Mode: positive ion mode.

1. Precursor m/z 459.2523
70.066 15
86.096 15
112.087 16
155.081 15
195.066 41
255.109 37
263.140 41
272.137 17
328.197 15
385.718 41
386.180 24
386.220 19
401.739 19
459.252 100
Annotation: Low-mass fragments fit 86.096 C5H12N+, 70.066 C4H8N+. RT = 196 s

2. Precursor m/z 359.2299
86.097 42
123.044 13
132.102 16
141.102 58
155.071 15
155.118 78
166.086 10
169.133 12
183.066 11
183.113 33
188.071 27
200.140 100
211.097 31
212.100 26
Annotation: C16H31N4O5+; most likely C16H30N4O5 as [M+H]+. No structure assigned. Estimated probability 0.95. RT = 196 s.
Assigned peaks: m/z 86.097 C5H12N+ | m/z 123.044 C7H7O2+ | m/z 132.102 C6H14NO2+ | m/z 141.102 C7H13N2O+ | m/z 155.071 C8H11O3+ | m/z 155.118 C8H15N2O+ | m/z 166.086 C9H12NO2+ (loss of C7H19N3O3) | m/z 169.133 C9H17N2O+ (loss of C7H14N2O4) | m/z 183.113 C9H15N2O2+ (loss of C7H16N2O3) | m/z 188.071 C11H10NO2+ (loss of C5H21N3O3) | m/z 200.140 C9H18N3O2+ (loss of C7H13NO3) | m/z 211.097 C11H15O4+ (loss of C5H16N4O) | m/z 212.100 C9H14N3O3+ (loss of C7H17NO2)
Ranked candidates for C16H30N4O5 [M+H]+: Asn-Leu-Leu, CC(C)CC(NC(=O)C(CC(C)C)NC(=O)C(N)CC(N)=O)C(=O)O, p=0.30 | something else, p=0.70

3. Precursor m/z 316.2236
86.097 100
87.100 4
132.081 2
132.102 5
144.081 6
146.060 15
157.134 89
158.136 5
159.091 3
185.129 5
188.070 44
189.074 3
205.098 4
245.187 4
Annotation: C15H30N3O4+; most likely C15H29N3O4 as [M+H]+. No structure assigned. Estimated probability 0.71. RT = 197 s.
Assigned peaks: m/z 86.097 C5H12N+ | m/z 132.102 C6H14NO2+ (loss of C9H16N2O2) | m/z 144.081 C10H10N+ (loss of C5H20N2O4) | m/z 146.060 C9H8NO+ (loss of C6H22N2O3) | m/z 157.134 C8H17N2O+ (loss of C7H13NO3) | m/z 185.129 C9H17N2O2+ (loss of C6H13NO2)

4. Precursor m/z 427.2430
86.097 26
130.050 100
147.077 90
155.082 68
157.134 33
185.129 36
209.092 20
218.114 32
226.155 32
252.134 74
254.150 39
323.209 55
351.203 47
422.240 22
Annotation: Low-mass fragments fit 86.097 C5H12N+. RT = 199 s

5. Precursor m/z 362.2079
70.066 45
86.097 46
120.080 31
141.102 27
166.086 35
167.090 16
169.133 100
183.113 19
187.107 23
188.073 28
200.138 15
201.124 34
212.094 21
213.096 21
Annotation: C19H28N3O4+; most likely C19H27N3O4 as [M+H]+. No structure assigned. Estimated probability 0.79. RT = 199 s.
Assigned peaks: m/z 70.066 C4H8N+ | m/z 86.097 C5H12N+ | m/z 120.080 C8H10N+ | m/z 141.102 C7H13N2O+ | m/z 166.086 C9H12NO2+ (loss of C10H16N2O2) | m/z 169.133 C9H17N2O+ (loss of C10H11NO3) | m/z 183.113 C9H15N2O2+ (loss of C10H13NO2) | m/z 187.107 C8H15N2O3+ (loss of C11H13NO) | m/z 200.138 C9H18N3O2+ (loss of C10H10O2) | m/z 201.124 C9H17N2O3+ (loss of C10H11NO)
Ranked candidates for C19H27N3O4 [M+H]+: Pro-Val-Phe, CC(C)C(NC(=O)C1CCCN1)C(=O)NC(Cc1ccccc1)C(=O)O, p=0.15 | Val-Pro-Phe, CC(C)C(N)C(=O)N1CCCC1C(=O)NC(Cc1ccccc1)C(=O)O, p=0.05 | something else, p=0.80

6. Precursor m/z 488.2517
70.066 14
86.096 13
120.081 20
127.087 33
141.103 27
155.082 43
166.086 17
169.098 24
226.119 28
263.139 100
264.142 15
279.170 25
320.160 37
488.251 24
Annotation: Low-mass fragments fit 86.096 C5H12N+, 70.066 C4H8N+. RT = 201 s

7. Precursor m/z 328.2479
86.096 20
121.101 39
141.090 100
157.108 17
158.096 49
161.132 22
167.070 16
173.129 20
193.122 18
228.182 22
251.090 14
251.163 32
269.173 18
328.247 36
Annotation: Best ion formula, uncertain: C18H34NO4+. A better scan would help confirm this. Estimated probability 0.83. RT = 203 s.
Assigned peaks: m/z 86.096 C5H12N+ | m/z 121.101 C9H13+ | m/z 141.090 C8H13O2+ (loss of C10H21NO2) | m/z 158.096 C11H12N+ (loss of C7H22O4) | m/z 161.132 C12H17+ (loss of C6H17NO4) | m/z 167.070 C9H11O3+ (loss of C9H23NO) | m/z 251.163 C15H23O3+ (loss of C3H11NO) | m/z 269.173 C15H25O4+ (loss of C3H9N) | m/z 328.247 C18H34NO4+ (precursor)

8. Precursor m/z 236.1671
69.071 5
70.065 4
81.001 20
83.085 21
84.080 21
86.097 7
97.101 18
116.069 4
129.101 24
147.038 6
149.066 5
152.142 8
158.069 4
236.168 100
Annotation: C11H26NO2S+; most likely C11H25NO2S as [M+H]+. No structure assigned. A better scan would help confirm this. Estimated probability 0.85. RT = 204 s.
Assigned peaks: m/z 69.071 C5H9+ (loss of C6H17NO2S) | m/z 70.065 C4H8N+ (loss of C7H18O2S) | m/z 81.001 CH5O2S+ (loss of C10H21N) | m/z 83.085 C6H11+ (loss of C5H15NO2S) | m/z 84.080 C5H10N+ (loss of C6H16O2S) | m/z 86.097 C5H12N+ (loss of C6H14O2S) | m/z 97.101 C7H13+ (loss of C4H13NO2S) | m/z 116.069 C5H10NO2+ (loss of C6H16S) | m/z 152.142 C10H18N+ (loss of CH8O2S) | m/z 236.168 C11H26NO2S+ (precursor)

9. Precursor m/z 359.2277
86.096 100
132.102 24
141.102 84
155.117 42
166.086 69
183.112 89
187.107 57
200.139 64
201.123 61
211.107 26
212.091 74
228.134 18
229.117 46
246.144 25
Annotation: [M+H]+ of C16H30N4O5; a weak lead is Asn-Ile-Leu, CCC(C)C(NC(=O)C(N)CC(N)=O)C(=O)NC(CC(C)C)C(=O)O or something close to it. Estimated probability 0.52. RT = 204 s.
Assigned peaks: m/z 86.096 C5H12N+ | m/z 132.102 C6H14NO2+ | m/z 141.102 C7H13N2O+ | m/z 155.117 C8H15N2O+ | m/z 166.086 C9H12NO2+ (loss of C7H19N3O3) | m/z 183.112 C9H15N2O2+ (loss of C7H16N2O3) | m/z 187.107 C8H15N2O3+ (loss of C8H16N2O2) | m/z 200.139 C9H18N3O2+ (loss of C7H13NO3) | m/z 201.123 C9H17N2O3+ (loss of C7H14N2O2) | m/z 211.107 C10H15N2O3+ (loss of C6H16N2O2) | m/z 212.091 C10H14NO4+ (loss of C6H17N3O) | m/z 228.134 C10H18N3O3+ (loss of C6H13NO2) | m/z 229.117 C10H17N2O4+ (loss of C6H14N2O) | m/z 246.144 C10H20N3O4+ (loss of C6H11NO)

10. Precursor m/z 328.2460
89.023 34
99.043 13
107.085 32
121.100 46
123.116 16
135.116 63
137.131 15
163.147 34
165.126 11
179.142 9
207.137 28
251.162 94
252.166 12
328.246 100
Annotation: Best ion formula, uncertain: C18H34NO4+. Estimated probability 0.87. RT = 210 s.
Assigned peaks: m/z 89.023 C3H5O3+ | m/z 99.043 C5H7O2+ | m/z 107.085 C8H11+ | m/z 121.100 C9H13+ | m/z 123.116 C9H15+ | m/z 135.116 C10H15+ (loss of C8H19NO4) | m/z 137.131 C10H17+ (loss of C8H17NO4) | m/z 163.147 C12H19+ (loss of C6H15NO4) | m/z 165.126 C11H17O+ (loss of C7H17NO3) | m/z 179.142 C12H19O+ (loss of C6H15NO3) | m/z 251.162 C15H23O3+ (loss of C3H11NO) | m/z 328.246 C18H34NO4+ (precursor)

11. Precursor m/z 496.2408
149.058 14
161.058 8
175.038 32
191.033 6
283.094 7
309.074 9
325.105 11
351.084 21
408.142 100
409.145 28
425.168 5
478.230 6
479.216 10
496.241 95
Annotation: C27H34N3O6+; most likely C27H33N3O6 as [M+H]+. No structure assigned. Estimated probability 0.77. RT = 211 s.
Assigned peaks: m/z 149.058 C9H9O2+ | m/z 161.058 C10H9O2+ | m/z 175.038 C10H7O3+ | m/z 191.033 C10H7O4+ | m/z 309.074 C18H13O5+ (loss of C9H21N3O) | m/z 325.105 C19H17O5+ (loss of C8H17N3O) | m/z 351.084 C20H15O6+ (loss of C7H19N3) | m/z 408.142 C23H22NO6+ (loss of C4H12N2) | m/z 425.168 C23H25N2O6+ (loss of C4H9N) | m/z 478.230 C27H32N3O5+ (loss of H2O) | m/z 479.216 C27H31N2O6+ (loss of NH3) | m/z 496.241 C27H34N3O6+ (precursor)
Ranked candidates for C27H33N3O6 [M+H]+: COc1ccc2cc1Oc1cc(cc(OC)c1O)C=CC(=O)NCCCCNCCCNC(=O)C=C2, p=0.07 | COc1cc2cc(OC)c1C=CC(=O)NCCCCNCCCNC(=O)C=Cc1ccc(O)c(c1)O2, p=0.04 | COc1cc2ccc1Oc1cc(cc(OC)c1O)C=CC(=O)NCCCCNCCCNC(=O)C=C2 (in silico), p=0.04 | something else, p=0.85

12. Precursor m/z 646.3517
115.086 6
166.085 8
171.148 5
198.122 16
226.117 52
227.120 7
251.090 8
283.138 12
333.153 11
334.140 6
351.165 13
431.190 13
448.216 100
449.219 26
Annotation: [M+H]+ of C31H47N7O8; probably CC(C)C(N)C(=O)NC(C(=O)N1CCCC1C(=O)NC(CCC(N)=O)C(=O)NCC(=O)NC(Cc1ccccc1)C(=O)O)C(C)C or a near isomer. Class: Polypeptides. Estimated probability 0.77. RT = 215 s.
Assigned peaks: m/z 115.086 C5H11N2O+ | m/z 171.148 C9H19N2O+ | m/z 198.122 C9H16N3O2+ | m/z 226.117 C10H16N3O3+
Ranked candidates for C31H47N7O8 [M+H]+: CC(C)C(N)C(=O)NC(C(=O)N1CCCC1C(=O)NC(CCC(N)=O)C(=O)NCC(=O)NC(Cc1ccccc1)C(=O)O)C(C)C, p=0.77 | something else, p=0.23

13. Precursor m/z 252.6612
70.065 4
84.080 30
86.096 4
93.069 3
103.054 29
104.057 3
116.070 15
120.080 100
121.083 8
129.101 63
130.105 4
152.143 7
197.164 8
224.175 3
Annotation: Unassigned. RT = 218 s

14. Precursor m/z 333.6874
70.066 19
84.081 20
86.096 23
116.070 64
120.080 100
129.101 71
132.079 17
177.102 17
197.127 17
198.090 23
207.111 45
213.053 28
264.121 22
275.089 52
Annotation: Low-mass fragments fit 116.070 C5H10NO2+, 86.096 C5H12N+, 84.081 C5H10N+, 70.066 C4H8N+. RT = 220 s

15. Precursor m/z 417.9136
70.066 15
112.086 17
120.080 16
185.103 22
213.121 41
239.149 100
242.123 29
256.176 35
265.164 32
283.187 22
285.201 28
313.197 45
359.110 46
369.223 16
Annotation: Low-mass fragments fit 70.066 C4H8N+. RT = 222 s

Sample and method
Source given for the study: food metagenome
MS platform: maXis
Preparation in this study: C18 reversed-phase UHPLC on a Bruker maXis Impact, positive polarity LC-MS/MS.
Method: maXis Impact C18 RP-UHPLC positive mode
Setting: food
Material: dijon mustard
Study: GFOP CMI workshop test data
Accession: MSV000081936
